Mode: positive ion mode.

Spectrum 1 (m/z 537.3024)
255.231 12 C16H31O2+
457.351 100 C24H50NaO6+
458.355 24
459.353 4
Assignment: Tentatively CCCCCCCCCCCCCCOCCOCCOCCOCCOCCOS(=O)(=O)O or a related isomer (C24H50O9S, [M+Na]+). Likely class: Organic sulfuric acids and derivatives. Estimated probability 0.70. It comes off at 428 s.
Possible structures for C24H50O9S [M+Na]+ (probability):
- CCCCCCCCCCCCCCOCCOCCOCCOCCOCCOS(=O)(=O)O: 70%
- none of these: 30%

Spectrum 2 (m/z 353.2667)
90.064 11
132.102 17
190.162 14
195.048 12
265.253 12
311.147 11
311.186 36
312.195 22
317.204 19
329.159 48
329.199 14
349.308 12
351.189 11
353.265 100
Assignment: Composition C19H38NaO4+; not identified further. Another ion of the same compound would help confirm this. Much of the strong signal is not assigned to this ion. It comes off at 430 s.

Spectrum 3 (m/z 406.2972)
140.038 100 C3H10NO3S+
406.300 50 C21H44NO4S+ (precursor)
Assignment: Tentatively 2-[methyl(octadecanoyl)amino]ethanesulfonic acid, CCCCCCCCCCCCCCCCCC(=O)N(C)CCS(=O)(=O)O or a related isomer (C21H43NO4S, [M+H]+). Likely class: Fatty Acyls. Estimated probability 0.50. It comes off at 432 s.
Possible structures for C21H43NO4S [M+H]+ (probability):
- 2-[methyl(octadecanoyl)amino]ethanesulfonic acid, CCCCCCCCCCCCCCCCCC(=O)N(C)CCS(=O)(=O)O: 50%
- none of these: 50%

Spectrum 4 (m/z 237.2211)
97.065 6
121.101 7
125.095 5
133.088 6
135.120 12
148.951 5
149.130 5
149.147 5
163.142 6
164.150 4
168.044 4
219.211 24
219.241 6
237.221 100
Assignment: C16H29O+; most likely C16H28O as [M+H]+. No structure assigned. It comes off at 432 s.

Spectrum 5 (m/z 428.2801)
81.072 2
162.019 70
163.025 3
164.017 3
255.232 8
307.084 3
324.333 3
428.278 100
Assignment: Tentative composition C21H43NNaO4S+. Another ion of the same compound would help confirm this. It comes off at 434 s.

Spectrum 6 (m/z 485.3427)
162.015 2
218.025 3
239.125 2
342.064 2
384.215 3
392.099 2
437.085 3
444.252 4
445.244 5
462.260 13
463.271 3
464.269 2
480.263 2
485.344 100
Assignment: Composition C25H50NaO7+; not identified further. Another ion of the same compound would help confirm this. It comes off at 436 s.

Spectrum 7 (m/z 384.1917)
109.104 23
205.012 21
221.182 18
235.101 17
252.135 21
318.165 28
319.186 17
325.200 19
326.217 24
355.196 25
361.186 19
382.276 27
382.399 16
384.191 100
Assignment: Composition C24H27NNaO2+; not identified further. Another ion of the same compound would help confirm this. It comes off at 439 s.

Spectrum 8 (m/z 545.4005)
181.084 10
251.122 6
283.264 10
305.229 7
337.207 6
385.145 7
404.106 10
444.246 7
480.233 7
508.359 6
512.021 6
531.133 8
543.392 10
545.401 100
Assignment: Tentative composition C28H58NaO8+. Another ion of the same compound would help confirm this. It comes off at 441 s.

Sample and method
Sample origin: Homo sapiens
MS platform: maXis
Material: facial skin swab
Method: C18 reverse phase, ESI positive, maXis
Extract: ethanol-water 1:1
Clinical group: healthy
Title: Shiseido skin samples
Accession: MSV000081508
